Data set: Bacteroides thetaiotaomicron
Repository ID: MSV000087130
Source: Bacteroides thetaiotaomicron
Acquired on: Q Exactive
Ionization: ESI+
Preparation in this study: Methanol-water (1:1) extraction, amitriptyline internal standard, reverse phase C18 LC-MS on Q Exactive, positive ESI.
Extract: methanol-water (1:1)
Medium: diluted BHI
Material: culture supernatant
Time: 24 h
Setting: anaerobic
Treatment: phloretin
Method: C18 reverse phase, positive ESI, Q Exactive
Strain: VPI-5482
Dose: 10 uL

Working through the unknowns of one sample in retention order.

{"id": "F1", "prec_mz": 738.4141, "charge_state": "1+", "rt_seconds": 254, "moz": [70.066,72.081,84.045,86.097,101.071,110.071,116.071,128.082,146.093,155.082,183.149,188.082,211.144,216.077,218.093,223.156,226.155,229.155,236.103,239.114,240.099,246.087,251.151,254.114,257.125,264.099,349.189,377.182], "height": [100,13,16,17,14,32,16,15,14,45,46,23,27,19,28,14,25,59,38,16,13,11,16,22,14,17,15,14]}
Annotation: Likely formula C33H55N9O10 ([M+H]+, ion C33H56N9O10+). This scan alone may not settle the call. Confidence 0.84.
Peak assignments: 70.066: C4H8N+; 72.081: C4H10N+; 84.045: C4H6NO+; 86.097: C5H12N+; 101.071: C4H9N2O+; 110.071: C5H8N3+; 116.071: C5H10NO2+; 128.082: C5H10N3O+; 146.093: C5H12N3O2+; 155.082: C7H11N2O2+; 183.149: C10H19N2O+; 188.082: C10H10N3O+; 211.144: C11H19N2O2+; 216.077: C11H10N3O2+; 218.093: C11H12N3O2+; 223.156: C11H19N4O+; 226.155: C11H20N3O2+; 229.155: C11H21N2O3+; 236.103: C11H14N3O3+; 239.114: C10H15N4O3+; 246.087: C12H12N3O3+; 251.151: C12H19N4O2+; 254.114: C11H16N3O4+

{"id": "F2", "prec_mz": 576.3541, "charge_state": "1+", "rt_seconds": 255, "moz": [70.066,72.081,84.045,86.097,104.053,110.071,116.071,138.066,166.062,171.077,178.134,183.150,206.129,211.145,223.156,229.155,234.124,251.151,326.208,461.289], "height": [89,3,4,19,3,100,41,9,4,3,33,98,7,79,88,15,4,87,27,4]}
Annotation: Likely formula C28H45N7O6 ([M+H]+, ion C28H46N7O6+). This scan alone may not settle the call. Confidence 0.70.
Peak assignments: 70.066: C4H8N+; 84.045: C4H6NO+; 86.097: C5H12N+; 110.071: C5H8N3+; 116.071: C5H10NO2+; 138.066: C6H8N3O+; 166.062: C7H8N3O2+; 178.134: C10H16N3+; 183.150: C10H19N2O+; 206.129: C11H16N3O+; 211.145: C11H19N2O2+; 223.156: C11H19N4O+; 229.155: C11H21N2O3+; 234.124: C12H16N3O2+; 251.151: C12H19N4O2+
Candidates for C28H45N7O6 [M+H]+, with the chance of each: 0.24 CC(C)CC(NC(=O)C1CCCN1C(=O)C(CC(C)C)NC(=O)C(N)Cc1cnc[nH]1)C(=O)N1CCCC1C(=O)O; 0.03 CC(C)CC(N)C(=O)NC(Cc1cnc[nH]1)C(=O)N1CCCC1C(=O)NC(CC(C)C)C(=O)N1CCCC1C(=O)O (in silico); 0.73 other

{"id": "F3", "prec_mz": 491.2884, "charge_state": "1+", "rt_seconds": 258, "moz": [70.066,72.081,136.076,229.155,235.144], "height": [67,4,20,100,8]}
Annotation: Ion formula probably C25H39N4O6+. Confidence 0.89.
Peak assignments: 70.066: C4H8N+; 72.081: C4H10N+; 136.076: C8H10NO+; 229.155: C11H21N2O3+; 235.144: C13H19N2O2+
